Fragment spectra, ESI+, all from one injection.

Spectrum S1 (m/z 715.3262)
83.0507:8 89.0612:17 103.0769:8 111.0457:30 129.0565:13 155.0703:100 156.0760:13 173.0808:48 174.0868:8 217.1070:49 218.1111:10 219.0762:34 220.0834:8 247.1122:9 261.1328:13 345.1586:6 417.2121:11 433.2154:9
Fragments with one fitting formula: 111.0457 C6H7O2+, 103.0769 C5H11O2+, 89.0612 C4H9O2+, 83.0507 C5H7O+. Possible markers: 89.0612 (polyethylene glycol unit). RT = 315 s

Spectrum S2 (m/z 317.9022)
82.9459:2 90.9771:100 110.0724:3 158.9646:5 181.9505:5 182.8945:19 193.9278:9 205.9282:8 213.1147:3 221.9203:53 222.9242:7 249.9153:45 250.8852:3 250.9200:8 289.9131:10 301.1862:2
Reads as inorganic or metal-containing ion. RT = 651 s

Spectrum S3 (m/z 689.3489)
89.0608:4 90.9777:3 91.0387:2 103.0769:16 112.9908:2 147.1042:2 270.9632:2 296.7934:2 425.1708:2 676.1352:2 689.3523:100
Fragments with one fitting formula: 103.0769 C5H11O2+, 91.0387 C3H7O3+, 89.0608 C4H9O2+. Possible markers: 89.0608 (polyethylene glycol unit). RT = 653 s

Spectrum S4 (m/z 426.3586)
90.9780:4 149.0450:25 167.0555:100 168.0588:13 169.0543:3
Reads as siloxane background ion. RT = 653 s

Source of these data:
Organism: Homo sapiens
Mass spectrometer: Q Exactive
Preparation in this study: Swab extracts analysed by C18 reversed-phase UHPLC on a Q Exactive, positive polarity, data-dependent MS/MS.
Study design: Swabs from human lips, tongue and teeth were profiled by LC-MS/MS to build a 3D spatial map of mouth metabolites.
Method: C18 RP-UHPLC, Q Exactive, positive mode
Material: mouth swab
Data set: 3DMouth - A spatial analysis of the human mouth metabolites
Tags: Human, Swab, Mouth, Teeth
